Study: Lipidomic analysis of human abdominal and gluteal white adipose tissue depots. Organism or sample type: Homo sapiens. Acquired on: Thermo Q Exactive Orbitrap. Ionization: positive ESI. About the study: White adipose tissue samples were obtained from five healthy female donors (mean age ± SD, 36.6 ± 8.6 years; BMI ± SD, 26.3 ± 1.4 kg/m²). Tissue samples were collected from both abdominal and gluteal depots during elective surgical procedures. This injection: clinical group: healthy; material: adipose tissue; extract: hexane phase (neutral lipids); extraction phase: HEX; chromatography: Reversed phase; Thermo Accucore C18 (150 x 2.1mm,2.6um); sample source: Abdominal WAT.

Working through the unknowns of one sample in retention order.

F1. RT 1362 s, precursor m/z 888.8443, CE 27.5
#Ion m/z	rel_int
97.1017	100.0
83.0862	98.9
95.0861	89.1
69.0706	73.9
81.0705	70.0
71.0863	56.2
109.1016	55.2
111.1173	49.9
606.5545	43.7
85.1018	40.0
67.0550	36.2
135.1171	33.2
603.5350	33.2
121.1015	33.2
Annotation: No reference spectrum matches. No confident formula. Fragments with one fitting formula: 111.1173 C8H15+, 109.1016 C8H13+, 97.1017 C7H13+, 95.0861 C7H11+, 85.1018 C6H13+, 83.0862 C6H11+, 81.0705 C6H9+, 71.0863 C5H11+, 69.0706 C5H9+, 67.0550 C5H7+. The spectrum may be mixed.

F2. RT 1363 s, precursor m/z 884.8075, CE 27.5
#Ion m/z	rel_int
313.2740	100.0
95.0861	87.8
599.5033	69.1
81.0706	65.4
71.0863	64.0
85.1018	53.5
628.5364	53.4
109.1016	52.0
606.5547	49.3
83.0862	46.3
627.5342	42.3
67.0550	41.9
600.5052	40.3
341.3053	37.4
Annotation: Ion formula C57H106NO5+; adduct and structure open. Another ion of the same compound would help confirm this.
Peak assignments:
- 67.0550 C5H7+
- 71.0863 C5H11+
- 81.0706 C6H9+
- 83.0862 C6H11+
- 85.1018 C6H13+
- 95.0861 C7H11+
- 109.1016 C8H13+

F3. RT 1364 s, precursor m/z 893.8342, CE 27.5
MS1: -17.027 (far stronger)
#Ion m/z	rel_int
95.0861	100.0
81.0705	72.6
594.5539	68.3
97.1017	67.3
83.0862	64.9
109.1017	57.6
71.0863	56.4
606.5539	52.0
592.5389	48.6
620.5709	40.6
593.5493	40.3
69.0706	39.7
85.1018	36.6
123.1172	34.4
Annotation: Best ion formula, uncertain: C56H110NO6+.

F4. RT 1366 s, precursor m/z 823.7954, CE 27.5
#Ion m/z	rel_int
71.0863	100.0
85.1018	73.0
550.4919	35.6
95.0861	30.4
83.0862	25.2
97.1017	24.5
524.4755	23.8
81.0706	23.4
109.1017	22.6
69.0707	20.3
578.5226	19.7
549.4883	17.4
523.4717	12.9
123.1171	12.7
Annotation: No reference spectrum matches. No confident formula. Fragments with one fitting formula: 109.1017 C8H13+, 97.1017 C7H13+, 95.0861 C7H11+, 85.1018 C6H13+, 83.0862 C6H11+, 81.0706 C6H9+, 71.0863 C5H11+, 69.0707 C5H9+.

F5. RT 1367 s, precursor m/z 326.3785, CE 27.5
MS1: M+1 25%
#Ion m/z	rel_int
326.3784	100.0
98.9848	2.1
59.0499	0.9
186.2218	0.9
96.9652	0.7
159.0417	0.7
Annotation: Ion formula C22H48N+; adduct and structure open.

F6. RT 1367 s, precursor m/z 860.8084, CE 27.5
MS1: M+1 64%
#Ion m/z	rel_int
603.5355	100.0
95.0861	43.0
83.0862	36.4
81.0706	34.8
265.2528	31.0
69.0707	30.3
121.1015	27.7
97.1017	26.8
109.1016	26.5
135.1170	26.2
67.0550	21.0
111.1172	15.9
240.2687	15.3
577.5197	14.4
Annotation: Ion C55H106NO5+, likely [M+NH4]+ of C55H102O5; structure open.
Peak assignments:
- 67.0550 C5H7+
- 69.0707 C5H9+
- 81.0706 C6H9+
- 83.0862 C6H11+
- 95.0861 C7H11+
- 97.1017 C7H13+
- 109.1016 C8H13+
- 111.1172 C8H15+
- 240.2687 C16H34N+
- 577.5197 C37H69O4+
- 603.5355 C39H71O4+

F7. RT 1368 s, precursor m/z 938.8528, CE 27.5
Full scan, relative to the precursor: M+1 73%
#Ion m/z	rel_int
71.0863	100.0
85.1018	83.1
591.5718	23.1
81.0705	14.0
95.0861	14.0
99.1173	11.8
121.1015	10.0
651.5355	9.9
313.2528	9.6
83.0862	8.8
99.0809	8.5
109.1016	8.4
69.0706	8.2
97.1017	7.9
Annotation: Best ion formula, uncertain: C61H112NO5+. Another ion of the same compound would help confirm this.
Peak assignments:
- 69.0706 C5H9+
- 71.0863 C5H11+
- 81.0705 C6H9+
- 83.0862 C6H11+
- 85.1018 C6H13+
- 95.0861 C7H11+
- 97.1017 C7H13+
- 99.0809 C6H11O+
- 99.1173 C7H15+
- 109.1016 C8H13+
- 591.5718 C39H75O3+

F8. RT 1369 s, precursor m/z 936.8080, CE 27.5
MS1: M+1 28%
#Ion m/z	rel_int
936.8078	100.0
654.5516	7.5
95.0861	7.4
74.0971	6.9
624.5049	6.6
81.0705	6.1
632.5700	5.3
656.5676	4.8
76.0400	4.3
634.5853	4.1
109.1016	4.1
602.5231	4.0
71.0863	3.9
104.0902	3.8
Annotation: Best ion formula, uncertain: C59H108NaO6+. What was isolated is the M+1 isotope of that ion.

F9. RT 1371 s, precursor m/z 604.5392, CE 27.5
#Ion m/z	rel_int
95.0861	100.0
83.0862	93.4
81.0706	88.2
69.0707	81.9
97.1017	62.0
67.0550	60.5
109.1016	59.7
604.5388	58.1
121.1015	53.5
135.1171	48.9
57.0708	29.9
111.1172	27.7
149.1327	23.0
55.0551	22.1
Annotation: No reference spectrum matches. No confident formula. Fragments with one fitting formula: 149.1327 C11H17+, 111.1172 C8H15+, 109.1016 C8H13+, 97.1017 C7H13+, 95.0861 C7H11+, 83.0862 C6H11+, 81.0706 C6H9+, 69.0707 C5H9+, 67.0550 C5H7+.

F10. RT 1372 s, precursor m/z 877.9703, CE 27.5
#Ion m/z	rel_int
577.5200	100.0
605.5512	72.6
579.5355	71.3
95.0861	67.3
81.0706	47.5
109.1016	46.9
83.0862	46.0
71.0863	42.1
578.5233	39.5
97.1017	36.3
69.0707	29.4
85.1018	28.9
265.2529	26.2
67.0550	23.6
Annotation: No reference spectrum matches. No confident formula. Fragments with one fitting formula: 109.1016 C8H13+, 97.1017 C7H13+, 95.0861 C7H11+, 85.1018 C6H13+, 83.0862 C6H11+, 81.0706 C6H9+, 71.0863 C5H11+, 69.0707 C5H9+, 67.0550 C5H7+. The spectrum may be mixed.

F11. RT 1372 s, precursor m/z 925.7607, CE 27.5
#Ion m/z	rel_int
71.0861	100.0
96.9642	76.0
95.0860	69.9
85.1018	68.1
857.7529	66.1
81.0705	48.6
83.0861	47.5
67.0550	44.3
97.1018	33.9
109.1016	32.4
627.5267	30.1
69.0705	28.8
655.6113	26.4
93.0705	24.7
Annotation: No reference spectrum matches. No confident formula. Fragments with one fitting formula: 109.1016 C8H13+, 97.1018 C7H13+, 95.0860 C7H11+, 93.0705 C7H9+, 85.1018 C6H13+, 83.0861 C6H11+, 81.0705 C6H9+, 71.0861 C5H11+, 69.0705 C5H9+, 67.0550 C5H7+.

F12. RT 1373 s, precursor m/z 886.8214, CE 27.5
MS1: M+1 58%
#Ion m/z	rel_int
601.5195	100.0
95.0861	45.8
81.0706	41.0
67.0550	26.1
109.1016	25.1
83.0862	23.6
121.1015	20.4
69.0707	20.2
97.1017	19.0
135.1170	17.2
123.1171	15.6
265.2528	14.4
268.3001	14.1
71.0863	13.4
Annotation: Best ion formula, uncertain: C57H108NO5+.
Peak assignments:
- 67.0550 C5H7+
- 69.0707 C5H9+
- 71.0863 C5H11+
- 81.0706 C6H9+
- 83.0862 C6H11+
- 95.0861 C7H11+
- 97.1017 C7H13+
- 109.1016 C8H13+

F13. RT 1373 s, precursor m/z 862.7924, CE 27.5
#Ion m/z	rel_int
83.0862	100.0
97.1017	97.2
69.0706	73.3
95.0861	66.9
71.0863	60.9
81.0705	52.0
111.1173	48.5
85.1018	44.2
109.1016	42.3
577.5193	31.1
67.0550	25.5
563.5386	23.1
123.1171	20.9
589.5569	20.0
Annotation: Best ion formula, uncertain: C55H105O6+. The spectrum may be mixed.

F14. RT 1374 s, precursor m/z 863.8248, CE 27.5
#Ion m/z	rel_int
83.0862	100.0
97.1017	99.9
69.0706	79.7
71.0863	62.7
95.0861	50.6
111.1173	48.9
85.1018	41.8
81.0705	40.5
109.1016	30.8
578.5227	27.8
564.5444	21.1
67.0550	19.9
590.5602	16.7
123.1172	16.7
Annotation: Best ion formula, uncertain: C55H108NO5+. The spectrum may be mixed.

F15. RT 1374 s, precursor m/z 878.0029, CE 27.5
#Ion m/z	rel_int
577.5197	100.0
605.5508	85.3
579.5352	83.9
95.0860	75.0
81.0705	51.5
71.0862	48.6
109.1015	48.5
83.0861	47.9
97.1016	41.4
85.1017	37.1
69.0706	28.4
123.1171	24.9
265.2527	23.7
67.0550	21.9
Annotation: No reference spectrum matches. No confident formula. Fragments with one fitting formula: 109.1015 C8H13+, 97.1016 C7H13+, 95.0860 C7H11+, 85.1017 C6H13+, 83.0861 C6H11+, 81.0705 C6H9+, 71.0862 C5H11+, 69.0706 C5H9+, 67.0550 C5H7+. The spectrum may be mixed.

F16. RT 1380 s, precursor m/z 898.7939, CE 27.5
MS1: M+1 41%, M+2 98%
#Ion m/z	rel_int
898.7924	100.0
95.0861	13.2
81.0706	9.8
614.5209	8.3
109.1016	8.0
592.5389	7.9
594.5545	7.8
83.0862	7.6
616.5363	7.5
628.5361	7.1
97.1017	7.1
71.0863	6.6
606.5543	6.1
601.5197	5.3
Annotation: Best ion formula, uncertain: C56H106NaO6+.

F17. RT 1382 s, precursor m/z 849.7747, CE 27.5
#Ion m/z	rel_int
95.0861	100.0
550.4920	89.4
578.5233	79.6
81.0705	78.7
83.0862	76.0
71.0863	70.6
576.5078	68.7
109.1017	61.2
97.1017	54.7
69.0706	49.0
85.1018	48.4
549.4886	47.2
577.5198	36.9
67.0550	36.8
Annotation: Best ion formula, uncertain: C53H102NO6+.

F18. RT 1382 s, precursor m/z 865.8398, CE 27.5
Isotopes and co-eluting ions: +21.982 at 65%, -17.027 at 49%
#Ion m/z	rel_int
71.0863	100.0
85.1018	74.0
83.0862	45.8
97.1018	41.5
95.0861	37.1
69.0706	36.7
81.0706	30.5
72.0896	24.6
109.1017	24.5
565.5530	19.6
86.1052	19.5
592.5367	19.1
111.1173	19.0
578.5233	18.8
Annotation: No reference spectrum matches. No confident formula. Fragments with one fitting formula: 111.1173 C8H15+, 109.1017 C8H13+, 97.1018 C7H13+, 95.0861 C7H11+, 85.1018 C6H13+, 83.0862 C6H11+, 81.0706 C6H9+, 71.0863 C5H11+, 69.0706 C5H9+.

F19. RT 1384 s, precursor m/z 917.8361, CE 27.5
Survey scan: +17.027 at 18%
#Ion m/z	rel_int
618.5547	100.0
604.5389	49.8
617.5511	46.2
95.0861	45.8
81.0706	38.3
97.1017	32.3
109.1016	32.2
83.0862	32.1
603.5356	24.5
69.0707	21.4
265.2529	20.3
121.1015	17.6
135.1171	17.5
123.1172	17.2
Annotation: Ion formula C58H110NO6+; adduct and structure open. What was isolated is the M+1 isotope of that ion.

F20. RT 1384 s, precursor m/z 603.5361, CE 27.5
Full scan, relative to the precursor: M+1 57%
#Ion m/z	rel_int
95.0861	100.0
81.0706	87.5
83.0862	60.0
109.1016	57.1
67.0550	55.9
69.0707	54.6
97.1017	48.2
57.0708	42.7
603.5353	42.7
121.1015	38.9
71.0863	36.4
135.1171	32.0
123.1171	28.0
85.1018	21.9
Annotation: Ion C39H71O4+, likely [M+H-H2O]+ of C39H72O5; structure open.
Peak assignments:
- 57.0708 C4H9+
- 67.0550 C5H7+
- 69.0707 C5H9+
- 71.0863 C5H11+
- 81.0706 C6H9+
- 83.0862 C6H11+
- 85.1018 C6H13+
- 95.0861 C7H11+
- 97.1017 C7H13+
- 109.1016 C8H13+
- 603.5353 C39H71O4+ precursor

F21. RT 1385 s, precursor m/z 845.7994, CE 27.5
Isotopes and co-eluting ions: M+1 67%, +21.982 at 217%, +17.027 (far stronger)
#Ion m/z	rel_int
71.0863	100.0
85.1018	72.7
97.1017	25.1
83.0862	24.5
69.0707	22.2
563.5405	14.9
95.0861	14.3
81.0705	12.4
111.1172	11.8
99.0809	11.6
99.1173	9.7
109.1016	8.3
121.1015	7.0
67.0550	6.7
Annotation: Best ion formula, uncertain: C55H105O5+.
Peak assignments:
- 67.0550 C5H7+
- 69.0707 C5H9+
- 71.0863 C5H11+
- 81.0705 C6H9+
- 83.0862 C6H11+
- 85.1018 C6H13+
- 95.0861 C7H11+
- 97.1017 C7H13+
- 99.0809 C6H11O+
- 99.1173 C7H15+
- 109.1016 C8H13+
- 111.1172 C8H15+
- 563.5405 C37H71O3+

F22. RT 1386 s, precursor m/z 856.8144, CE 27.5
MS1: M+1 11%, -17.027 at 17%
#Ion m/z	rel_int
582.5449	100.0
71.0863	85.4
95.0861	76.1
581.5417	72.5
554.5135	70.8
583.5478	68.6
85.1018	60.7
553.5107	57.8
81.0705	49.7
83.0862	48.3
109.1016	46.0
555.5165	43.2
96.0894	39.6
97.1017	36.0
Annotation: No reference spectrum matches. No confident formula. Fragments with one fitting formula: 109.1016 C8H13+, 97.1017 C7H13+, 95.0861 C7H11+, 85.1018 C6H13+, 83.0862 C6H11+, 81.0705 C6H9+, 71.0863 C5H11+.

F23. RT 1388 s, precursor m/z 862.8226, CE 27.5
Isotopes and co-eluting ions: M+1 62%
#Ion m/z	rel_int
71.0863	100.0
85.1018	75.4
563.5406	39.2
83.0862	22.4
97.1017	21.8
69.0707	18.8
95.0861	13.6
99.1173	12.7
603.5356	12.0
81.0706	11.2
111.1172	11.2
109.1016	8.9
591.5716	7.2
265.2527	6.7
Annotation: Best ion formula, uncertain: C55H108NO5+.
Peak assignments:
- 69.0707 C5H9+
- 71.0863 C5H11+
- 81.0706 C6H9+
- 83.0862 C6H11+
- 85.1018 C6H13+
- 95.0861 C7H11+
- 97.1017 C7H13+
- 99.1173 C7H15+
- 109.1016 C8H13+
- 111.1172 C8H15+
- 563.5406 C37H71O3+

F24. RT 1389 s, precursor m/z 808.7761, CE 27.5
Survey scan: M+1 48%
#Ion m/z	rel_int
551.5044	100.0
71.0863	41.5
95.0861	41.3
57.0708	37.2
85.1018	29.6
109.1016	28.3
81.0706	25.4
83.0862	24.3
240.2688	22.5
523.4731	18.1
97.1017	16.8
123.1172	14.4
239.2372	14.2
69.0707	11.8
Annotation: Best ion formula, uncertain: C51H102NO5+.
Peak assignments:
- 57.0708 C4H9+
- 69.0707 C5H9+
- 71.0863 C5H11+
- 81.0706 C6H9+
- 83.0862 C6H11+
- 85.1018 C6H13+
- 95.0861 C7H11+
- 97.1017 C7H13+
- 109.1016 C8H13+
- 239.2372 C16H31O+
- 240.2688 C16H34N+
- 523.4731 C33H63O4+
- 551.5044 C35H67O4+

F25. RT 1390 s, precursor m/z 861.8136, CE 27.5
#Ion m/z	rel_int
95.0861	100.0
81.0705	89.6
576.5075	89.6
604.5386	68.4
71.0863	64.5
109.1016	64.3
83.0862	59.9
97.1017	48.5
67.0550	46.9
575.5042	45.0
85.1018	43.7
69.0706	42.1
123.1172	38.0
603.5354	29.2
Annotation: Best ion formula, uncertain: C55H106NO5+.

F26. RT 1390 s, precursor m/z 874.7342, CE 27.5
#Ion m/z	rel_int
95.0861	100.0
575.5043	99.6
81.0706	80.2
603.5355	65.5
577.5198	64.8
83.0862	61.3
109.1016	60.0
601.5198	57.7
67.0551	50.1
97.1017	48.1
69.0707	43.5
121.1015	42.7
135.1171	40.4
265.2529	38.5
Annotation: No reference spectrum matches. No confident formula. Fragments with one fitting formula: 109.1016 C8H13+, 97.1017 C7H13+, 95.0861 C7H11+, 83.0862 C6H11+, 81.0706 C6H9+, 69.0707 C5H9+, 67.0551 C5H7+. The spectrum may be mixed.

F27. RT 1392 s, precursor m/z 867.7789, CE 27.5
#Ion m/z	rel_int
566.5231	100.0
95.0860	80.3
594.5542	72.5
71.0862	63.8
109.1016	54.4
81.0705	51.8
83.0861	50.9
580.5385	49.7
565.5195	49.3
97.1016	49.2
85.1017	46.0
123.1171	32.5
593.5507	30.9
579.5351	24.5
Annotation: Best ion formula, uncertain: C55H104NaO5+. Another ion of the same compound would help confirm this. The spectrum may be mixed.
Peak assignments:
- 71.0862 C5H11+
- 81.0705 C6H9+
- 83.0861 C6H11+
- 85.1017 C6H13+
- 95.0860 C7H11+
- 97.1016 C7H13+
- 109.1016 C8H13+
- 565.5195 C34H70NaO4+
- 579.5351 C35H72NaO4+
- 593.5507 C36H74NaO4+

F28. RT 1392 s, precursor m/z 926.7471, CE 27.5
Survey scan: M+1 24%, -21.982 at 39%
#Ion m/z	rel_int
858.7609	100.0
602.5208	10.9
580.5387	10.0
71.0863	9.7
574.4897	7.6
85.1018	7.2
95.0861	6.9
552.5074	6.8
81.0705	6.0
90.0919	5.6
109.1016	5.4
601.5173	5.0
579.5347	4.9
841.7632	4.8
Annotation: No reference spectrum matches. No confident formula. Fragments with one fitting formula: 109.1016 C8H13+, 95.0861 C7H11+, 90.0919 C4H12NO+, 85.1018 C6H13+, 81.0705 C6H9+, 71.0863 C5H11+.

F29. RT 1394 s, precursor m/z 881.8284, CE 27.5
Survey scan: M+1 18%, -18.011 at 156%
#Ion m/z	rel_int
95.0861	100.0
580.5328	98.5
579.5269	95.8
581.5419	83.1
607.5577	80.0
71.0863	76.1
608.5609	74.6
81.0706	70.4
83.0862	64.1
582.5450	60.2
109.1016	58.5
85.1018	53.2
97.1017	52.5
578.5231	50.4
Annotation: Best ion formula, uncertain: C54H109N2O6+. Another ion of the same compound would help confirm this.
Peak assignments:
- 71.0863 C5H11+
- 81.0706 C6H9+
- 83.0862 C6H11+
- 85.1018 C6H13+
- 95.0861 C7H11+
- 97.1017 C7H13+
- 109.1016 C8H13+
- 580.5328 C36H70NO4+
